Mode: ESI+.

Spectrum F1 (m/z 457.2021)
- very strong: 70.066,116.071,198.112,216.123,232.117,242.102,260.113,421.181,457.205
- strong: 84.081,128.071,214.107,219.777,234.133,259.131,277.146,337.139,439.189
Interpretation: Precursor loses 2 H2O to 421.181. By mass alone: 128.071 C6H10NO2+, 116.071 C5H10NO2+, 84.081 C5H10N+, 70.066 C4H8N+. Formula: undetermined. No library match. RT = 16 s

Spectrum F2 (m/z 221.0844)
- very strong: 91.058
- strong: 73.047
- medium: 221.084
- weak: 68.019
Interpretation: Likely metal adduct ion. A better scan would help confirm this. RT = 250 s

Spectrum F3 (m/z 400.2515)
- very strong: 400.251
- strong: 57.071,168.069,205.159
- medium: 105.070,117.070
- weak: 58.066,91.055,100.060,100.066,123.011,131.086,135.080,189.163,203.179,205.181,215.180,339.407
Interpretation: Best ion formula, uncertain: C21H38NO4S+. RT = 267 s.
Peaks:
- 57.071 = C4H9+
- 58.066 = C3H8N+
- 105.070 = C8H9+
- 117.070 = C9H9+
- 123.011 = C3H7O3S+
- 131.086 = C10H11+
- 168.069 = C5H14NO3S+
- 189.163 = C14H21+
- 205.159 = C14H21O+
- 205.181 = C11H25O3+
- 215.180 = C16H23+
- 400.251 = precursor
Chance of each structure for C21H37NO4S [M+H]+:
- CCCCCCCc1ccc(C(O)CC[N+](C)(C)CCCS(=O)(=O)[O-])cc1 0.50
- CCCC(CCC)c1cccc(C(CCO)[N+](C)(C)CCCS(=O)(=O)[O-])c1 0.05
- not listed 0.45

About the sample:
The study covers: Botrytis cinerea, Bacillus subtilis
Acquired on: Q Exactive HF
Method: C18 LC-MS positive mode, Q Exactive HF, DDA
Data set: Botrytis-Bacillus - Interaction
